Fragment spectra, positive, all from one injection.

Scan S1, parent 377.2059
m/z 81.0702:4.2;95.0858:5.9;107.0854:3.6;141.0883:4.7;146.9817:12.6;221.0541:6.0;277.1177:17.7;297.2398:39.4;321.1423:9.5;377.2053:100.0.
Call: Likely formula C16H35O6P ([M+Na]+, ion C16H35NaO6P+). Class: Organic phosphoric acids and derivatives. A better scan would help confirm this. (p = 0.91). Eluted at 617 s.
Structure candidates for C16H35O6P [M+Na]+, most likely first: CCCCOCCOP(=O)(OCCCC)OCCOCCCC (in silico) (0.20) | not listed (0.80)
Fragment ions: 81.0702 C6H9+ | 95.0858 C7H11+ | 107.0854 C8H11+ | 141.0883 C6H14NaO2+ | 146.9817 C2H5NaO4P+ | 277.1177 C10H23NaO5P+ | 297.2398 C16H34NaO3+ (HPO3 lost) | 377.2053 precursor

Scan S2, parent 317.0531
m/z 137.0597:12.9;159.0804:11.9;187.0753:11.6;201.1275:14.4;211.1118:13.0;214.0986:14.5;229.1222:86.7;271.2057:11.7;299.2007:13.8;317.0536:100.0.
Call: Formula: undetermined. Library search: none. Eluted at 618 s.

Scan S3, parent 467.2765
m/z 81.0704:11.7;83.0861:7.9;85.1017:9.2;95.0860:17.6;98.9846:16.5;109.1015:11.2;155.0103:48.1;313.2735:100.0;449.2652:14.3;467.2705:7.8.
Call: Best ion formula, uncertain: C22H44O8P+. (p = 0.68). Eluted at 623 s.
Fragment ions: 81.0704 C6H9+ | 83.0861 C6H11+ | 85.1017 C6H13+ | 95.0860 C7H11+ | 98.9846 H4O4P+ | 109.1015 C8H13+ | 155.0103 C3H8O5P+ | 313.2735 C19H37O3+

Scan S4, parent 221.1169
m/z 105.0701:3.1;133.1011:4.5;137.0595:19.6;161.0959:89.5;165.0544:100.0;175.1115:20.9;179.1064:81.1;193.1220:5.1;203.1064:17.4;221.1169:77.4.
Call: Likely formula C13H16O3 ([M+H]+, ion C13H17O3+). (p = 0.82). Eluted at 614 s.
Structure candidates for C13H16O3 [M+H]+, most likely first: CC(=O)C=CC12OC1(C)C=CC(=O)C2(C)C (0.15) | 7-tert-butyl-1-oxaspiro[4.5]deca-6,9-diene-2,8-dione, CC(C)(C)C1=CC2(C=CC1=O)CCC(=O)O2 (0.05) | not listed (0.80)
Fragment ions: 133.1011 C10H13+ (C3H4O3 lost) | 137.0595 C8H9O2+ (C5H8O lost) | 161.0959 C11H13O+ (C2H4O2 lost) | 165.0544 C9H9O3+ (C4H8 lost) | 175.1115 C12H15O+ (CH2O2 lost) | 179.1064 C11H15O2+ (C2H2O lost) | 193.1220 C12H17O2+ (CO lost) | 203.1064 C13H15O2+ (H2O lost) | 221.1169 precursor

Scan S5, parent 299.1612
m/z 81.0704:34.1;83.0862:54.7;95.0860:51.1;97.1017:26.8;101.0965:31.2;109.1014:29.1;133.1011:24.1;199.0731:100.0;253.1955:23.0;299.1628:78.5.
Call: [M+H]+ of C12H27O6P; probably Bis(2-butoxyethyl) hydrogen phosphate, CCCCOCCOP(=O)(O)OCCOCCCC or a near isomer. Class: Organic phosphoric acids and derivatives. A better scan would help confirm this. (p = 0.73). Eluted at 622 s.
Structure candidates for C12H27O6P [M+H]+, most likely first: Bis(2-butoxyethyl) hydrogen phosphate, CCCCOCCOP(=O)(O)OCCOCCCC (0.25) | not listed (0.75)
Fragment ions: 81.0704 C6H9+ | 83.0862 C6H11+ | 95.0860 C7H11+ | 97.1017 C7H13+ | 101.0965 C6H13O+ | 109.1014 C8H13+ | 133.1011 C10H13+ | 199.0731 C6H16O5P+ | 299.1628 precursor

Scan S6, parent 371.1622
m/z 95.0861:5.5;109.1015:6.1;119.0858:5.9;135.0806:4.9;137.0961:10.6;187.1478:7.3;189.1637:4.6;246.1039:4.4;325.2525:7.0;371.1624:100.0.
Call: Fragments with one fitting formula: 137.0961 C9H13O+, 135.0806 C9H11O+, 119.0858 C9H11+, 109.1015 C8H13+, 95.0861 C7H11+. Formula: undetermined. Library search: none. Eluted at 622 s.

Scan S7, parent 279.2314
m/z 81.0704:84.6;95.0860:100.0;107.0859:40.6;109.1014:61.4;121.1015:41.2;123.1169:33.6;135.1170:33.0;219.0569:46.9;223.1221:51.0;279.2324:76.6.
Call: Likely the lipid FA 18:3 (C18H30O2, [M+H]+). (p = 0.78). Eluted at 613 s.
Fragment ions: 81.0704 C6H9+ | 95.0860 C7H11+ | 107.0859 C8H11+ | 109.1014 C8H13+ | 121.1015 C9H13+ | 123.1169 C9H15+ | 135.1170 C10H15+ | 279.2324 precursor

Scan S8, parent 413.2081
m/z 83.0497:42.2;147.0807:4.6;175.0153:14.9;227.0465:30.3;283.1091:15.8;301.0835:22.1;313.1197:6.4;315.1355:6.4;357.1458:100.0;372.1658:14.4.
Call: Best ion formula, uncertain: C21H34O6P+. (p = 0.53). Eluted at 622 s.
Fragment ions: 83.0497 C5H7O+ | 147.0807 C10H11O+ | 175.0153 C6H8O4P+ | 227.0465 C10H12O4P+ | 283.1091 C14H20O4P+ | 301.0835 C13H18O6P+ | 313.1197 C15H22O5P+ | 315.1355 C15H24O5P+ (C6H10O lost) | 357.1458 C17H26O6P+ (C4H8 lost)

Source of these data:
Source given for the study: environmental samples
Acquired on: Q Exactive
Preparation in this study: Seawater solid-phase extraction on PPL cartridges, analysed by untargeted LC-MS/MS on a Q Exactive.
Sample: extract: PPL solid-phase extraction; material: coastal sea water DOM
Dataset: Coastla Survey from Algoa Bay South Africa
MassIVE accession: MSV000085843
